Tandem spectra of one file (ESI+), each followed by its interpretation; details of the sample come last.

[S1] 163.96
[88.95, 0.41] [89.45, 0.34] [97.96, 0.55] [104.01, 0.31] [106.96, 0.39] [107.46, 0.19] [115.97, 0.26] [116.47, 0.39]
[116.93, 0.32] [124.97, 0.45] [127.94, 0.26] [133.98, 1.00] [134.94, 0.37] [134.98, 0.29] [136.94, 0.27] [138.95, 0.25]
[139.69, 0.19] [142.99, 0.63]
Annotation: Likely inorganic or metal-containing ion. This scan alone may not settle the call. Confidence 0.75. Observed at 93 s.

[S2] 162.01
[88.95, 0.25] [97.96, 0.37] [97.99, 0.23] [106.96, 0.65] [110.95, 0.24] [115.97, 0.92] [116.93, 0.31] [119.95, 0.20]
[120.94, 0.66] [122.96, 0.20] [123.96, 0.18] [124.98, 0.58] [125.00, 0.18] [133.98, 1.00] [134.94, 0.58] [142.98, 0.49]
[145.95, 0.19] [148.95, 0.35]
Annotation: Likely inorganic or metal-containing ion. This scan alone may not settle the call. Confidence 0.58. Observed at 108 s.

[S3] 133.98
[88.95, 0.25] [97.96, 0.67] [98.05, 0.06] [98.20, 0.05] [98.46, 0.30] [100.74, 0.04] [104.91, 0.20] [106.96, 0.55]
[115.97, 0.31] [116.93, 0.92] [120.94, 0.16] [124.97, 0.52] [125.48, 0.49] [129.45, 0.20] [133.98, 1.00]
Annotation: Likely inorganic or metal-containing ion. This scan alone may not settle the call. Confidence 0.67. Observed at 94 s.

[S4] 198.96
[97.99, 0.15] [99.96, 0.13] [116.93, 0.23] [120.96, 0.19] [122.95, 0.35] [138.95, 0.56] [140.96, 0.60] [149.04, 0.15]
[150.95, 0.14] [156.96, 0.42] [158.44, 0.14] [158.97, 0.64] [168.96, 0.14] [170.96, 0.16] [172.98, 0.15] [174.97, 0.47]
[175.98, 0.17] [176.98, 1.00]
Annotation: Likely inorganic or metal-containing ion. This scan alone may not settle the call. Confidence 0.78. Observed at 64 s.

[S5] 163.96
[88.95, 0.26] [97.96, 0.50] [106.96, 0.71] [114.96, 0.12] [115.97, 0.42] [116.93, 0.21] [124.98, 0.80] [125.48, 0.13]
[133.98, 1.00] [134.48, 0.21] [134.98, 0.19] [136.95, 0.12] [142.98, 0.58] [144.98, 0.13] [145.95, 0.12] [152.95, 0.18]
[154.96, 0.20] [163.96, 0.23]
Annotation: Likely inorganic or metal-containing ion. This scan alone may not settle the call. Confidence 0.70. Observed at 95 s.

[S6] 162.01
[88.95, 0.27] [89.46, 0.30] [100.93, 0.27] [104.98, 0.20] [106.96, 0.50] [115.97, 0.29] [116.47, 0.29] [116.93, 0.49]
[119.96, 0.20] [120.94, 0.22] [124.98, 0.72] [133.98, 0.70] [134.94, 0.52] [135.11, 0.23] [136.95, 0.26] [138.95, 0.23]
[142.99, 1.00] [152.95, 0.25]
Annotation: Likely inorganic or metal-containing ion. This scan alone may not settle the call. Confidence 0.69. Observed at 118 s.

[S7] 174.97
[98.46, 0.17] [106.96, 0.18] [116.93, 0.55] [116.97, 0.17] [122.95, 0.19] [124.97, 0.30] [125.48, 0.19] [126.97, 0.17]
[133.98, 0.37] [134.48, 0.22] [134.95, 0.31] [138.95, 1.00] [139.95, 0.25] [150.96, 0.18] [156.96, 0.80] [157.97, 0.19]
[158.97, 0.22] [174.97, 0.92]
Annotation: Likely inorganic or metal-containing ion. This scan alone may not settle the call. Confidence 0.78. Observed at 65 s.

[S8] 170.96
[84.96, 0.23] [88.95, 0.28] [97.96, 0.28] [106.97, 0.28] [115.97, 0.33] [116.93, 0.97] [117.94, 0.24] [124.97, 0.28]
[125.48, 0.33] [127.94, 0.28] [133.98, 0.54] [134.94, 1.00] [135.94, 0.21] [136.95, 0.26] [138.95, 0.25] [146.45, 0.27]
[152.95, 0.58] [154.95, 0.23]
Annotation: Likely inorganic or metal-containing ion. This scan alone may not settle the call. Confidence 0.78. Observed at 99 s.

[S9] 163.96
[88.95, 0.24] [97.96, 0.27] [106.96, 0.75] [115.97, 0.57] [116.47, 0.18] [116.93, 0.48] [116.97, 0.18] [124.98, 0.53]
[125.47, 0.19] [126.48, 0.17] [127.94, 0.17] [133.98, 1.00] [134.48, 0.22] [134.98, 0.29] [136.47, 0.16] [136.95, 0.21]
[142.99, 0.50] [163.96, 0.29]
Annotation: Likely inorganic or metal-containing ion. This scan alone may not settle the call. Confidence 0.78. Observed at 80 s.

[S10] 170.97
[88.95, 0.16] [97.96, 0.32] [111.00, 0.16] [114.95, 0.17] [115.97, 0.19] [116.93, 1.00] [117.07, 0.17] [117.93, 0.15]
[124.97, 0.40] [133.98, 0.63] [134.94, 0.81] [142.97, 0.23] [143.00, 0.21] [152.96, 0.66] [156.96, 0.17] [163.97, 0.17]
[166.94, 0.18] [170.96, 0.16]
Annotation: Likely inorganic or metal-containing ion. This scan alone may not settle the call. Confidence 0.68. Observed at 65 s.

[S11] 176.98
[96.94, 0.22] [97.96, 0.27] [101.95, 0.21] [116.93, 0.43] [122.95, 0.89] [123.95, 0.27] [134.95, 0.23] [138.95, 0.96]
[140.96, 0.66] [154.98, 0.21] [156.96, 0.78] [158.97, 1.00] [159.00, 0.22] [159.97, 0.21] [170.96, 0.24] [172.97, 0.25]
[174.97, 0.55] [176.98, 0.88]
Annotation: Likely inorganic or metal-containing ion. This scan alone may not settle the call. Confidence 0.73. Observed at 108 s.

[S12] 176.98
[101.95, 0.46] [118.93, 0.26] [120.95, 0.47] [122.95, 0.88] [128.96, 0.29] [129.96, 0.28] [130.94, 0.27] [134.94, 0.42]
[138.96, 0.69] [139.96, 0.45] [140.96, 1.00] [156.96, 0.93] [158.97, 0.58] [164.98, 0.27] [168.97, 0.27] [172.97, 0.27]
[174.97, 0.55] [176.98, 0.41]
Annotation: Likely inorganic or metal-containing ion. This scan alone may not settle the call. Confidence 0.69. Observed at 76 s.

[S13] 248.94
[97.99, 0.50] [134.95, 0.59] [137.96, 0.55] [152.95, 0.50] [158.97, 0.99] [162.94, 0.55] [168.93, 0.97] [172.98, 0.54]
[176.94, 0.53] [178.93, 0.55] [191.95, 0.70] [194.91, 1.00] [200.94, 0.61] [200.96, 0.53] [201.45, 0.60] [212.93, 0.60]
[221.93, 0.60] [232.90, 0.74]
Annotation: Ion formula probably C5H7NaO4PS2+. Another ion of the same compound would help confirm this. Observed at 85 s.

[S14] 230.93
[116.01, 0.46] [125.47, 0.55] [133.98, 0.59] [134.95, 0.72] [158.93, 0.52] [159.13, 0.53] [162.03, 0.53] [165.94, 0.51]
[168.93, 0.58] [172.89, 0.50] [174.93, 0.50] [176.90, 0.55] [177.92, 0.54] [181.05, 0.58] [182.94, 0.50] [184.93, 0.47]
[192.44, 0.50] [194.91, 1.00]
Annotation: Ion formula probably C5H5NaO3PS2+. This scan alone may not settle the call. Observed at 82 s.

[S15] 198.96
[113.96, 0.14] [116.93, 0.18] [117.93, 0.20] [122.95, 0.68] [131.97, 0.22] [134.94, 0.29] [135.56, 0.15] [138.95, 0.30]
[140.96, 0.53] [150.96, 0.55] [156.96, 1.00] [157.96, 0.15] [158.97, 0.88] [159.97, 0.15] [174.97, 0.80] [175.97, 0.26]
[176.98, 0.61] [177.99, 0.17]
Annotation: Likely inorganic or metal-containing ion. This scan alone may not settle the call. Confidence 0.76. Observed at 66 s.

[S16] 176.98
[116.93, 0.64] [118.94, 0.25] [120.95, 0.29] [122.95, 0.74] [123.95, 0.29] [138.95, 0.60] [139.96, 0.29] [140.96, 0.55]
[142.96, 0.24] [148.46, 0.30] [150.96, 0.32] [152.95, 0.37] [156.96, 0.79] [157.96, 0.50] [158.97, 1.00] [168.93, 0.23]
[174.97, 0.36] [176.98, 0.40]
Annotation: Likely inorganic or metal-containing ion. This scan alone may not settle the call. Confidence 0.50. Observed at 90 s.

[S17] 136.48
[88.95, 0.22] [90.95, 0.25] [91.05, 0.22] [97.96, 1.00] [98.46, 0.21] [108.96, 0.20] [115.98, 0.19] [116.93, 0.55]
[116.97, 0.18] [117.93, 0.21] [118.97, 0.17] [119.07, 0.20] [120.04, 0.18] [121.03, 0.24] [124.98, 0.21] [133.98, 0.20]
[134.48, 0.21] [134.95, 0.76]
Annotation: Likely inorganic or metal-containing ion. This scan alone may not settle the call. Confidence 0.73. Observed at 120 s.

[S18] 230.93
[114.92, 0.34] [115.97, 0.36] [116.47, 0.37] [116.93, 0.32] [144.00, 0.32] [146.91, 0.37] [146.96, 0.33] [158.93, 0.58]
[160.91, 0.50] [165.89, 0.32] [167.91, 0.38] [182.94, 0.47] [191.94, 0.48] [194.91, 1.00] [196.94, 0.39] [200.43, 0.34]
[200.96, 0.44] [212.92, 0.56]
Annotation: Ion formula probably C5H5NaO3PS2+. This scan alone may not settle the call. Observed at 86 s.

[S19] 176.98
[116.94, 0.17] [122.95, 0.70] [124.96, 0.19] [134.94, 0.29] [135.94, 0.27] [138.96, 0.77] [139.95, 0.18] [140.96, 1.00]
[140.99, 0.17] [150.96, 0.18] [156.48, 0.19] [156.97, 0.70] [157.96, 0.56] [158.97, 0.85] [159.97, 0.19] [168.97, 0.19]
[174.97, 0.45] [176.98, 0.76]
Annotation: Likely inorganic or metal-containing ion. This scan alone may not settle the call. Confidence 0.70. Observed at 106 s.

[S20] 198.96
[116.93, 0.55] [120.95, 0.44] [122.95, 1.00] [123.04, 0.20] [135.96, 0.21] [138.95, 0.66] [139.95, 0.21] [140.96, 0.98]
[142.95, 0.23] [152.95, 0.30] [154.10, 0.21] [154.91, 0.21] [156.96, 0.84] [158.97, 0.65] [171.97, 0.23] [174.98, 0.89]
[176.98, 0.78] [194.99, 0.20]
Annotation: Likely inorganic or metal-containing ion. This scan alone may not settle the call. Confidence 0.74. Observed at 100 s.

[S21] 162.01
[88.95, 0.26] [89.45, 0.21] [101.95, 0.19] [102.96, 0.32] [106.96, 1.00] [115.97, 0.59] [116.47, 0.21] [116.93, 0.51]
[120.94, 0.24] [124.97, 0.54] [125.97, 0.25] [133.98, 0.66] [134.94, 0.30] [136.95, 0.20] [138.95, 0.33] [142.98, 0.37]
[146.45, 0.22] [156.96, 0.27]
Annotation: Likely inorganic or metal-containing ion. This scan alone may not settle the call. Confidence 0.64. Observed at 121 s.

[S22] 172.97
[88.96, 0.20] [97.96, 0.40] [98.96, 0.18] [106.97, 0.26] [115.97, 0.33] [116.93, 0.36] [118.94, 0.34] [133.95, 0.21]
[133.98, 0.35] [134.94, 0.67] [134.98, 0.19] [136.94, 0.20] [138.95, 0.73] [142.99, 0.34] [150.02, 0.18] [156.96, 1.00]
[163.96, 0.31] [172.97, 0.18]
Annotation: Likely inorganic or metal-containing ion. This scan alone may not settle the call. Confidence 0.78. Observed at 66 s.

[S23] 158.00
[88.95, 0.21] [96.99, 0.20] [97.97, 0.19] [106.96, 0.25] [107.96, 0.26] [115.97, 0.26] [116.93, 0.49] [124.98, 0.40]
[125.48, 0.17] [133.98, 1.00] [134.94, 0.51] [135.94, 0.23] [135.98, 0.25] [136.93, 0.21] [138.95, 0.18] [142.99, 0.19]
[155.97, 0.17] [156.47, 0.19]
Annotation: Likely inorganic or metal-containing ion. This scan alone may not settle the call. Confidence 0.78. Observed at 85 s.

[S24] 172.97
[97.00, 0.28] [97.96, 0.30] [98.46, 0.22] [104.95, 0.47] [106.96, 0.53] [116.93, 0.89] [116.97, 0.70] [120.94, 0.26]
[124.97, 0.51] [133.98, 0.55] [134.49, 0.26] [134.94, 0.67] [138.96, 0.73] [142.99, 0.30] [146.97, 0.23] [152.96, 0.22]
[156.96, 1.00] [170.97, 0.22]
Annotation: Likely inorganic or metal-containing ion. This scan alone may not settle the call. Confidence 0.76. Observed at 69 s.

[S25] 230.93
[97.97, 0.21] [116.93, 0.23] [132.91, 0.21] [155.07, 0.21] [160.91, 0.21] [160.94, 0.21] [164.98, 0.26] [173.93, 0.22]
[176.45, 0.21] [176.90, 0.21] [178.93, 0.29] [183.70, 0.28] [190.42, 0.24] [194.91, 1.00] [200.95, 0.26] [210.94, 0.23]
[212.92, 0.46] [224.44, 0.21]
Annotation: Ion formula probably C5H5NaO3PS2+. This scan alone may not settle the call. Observed at 89 s.

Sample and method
Instrument: maXis
Run type: blank
Study: CF sinusitis samples
MassIVE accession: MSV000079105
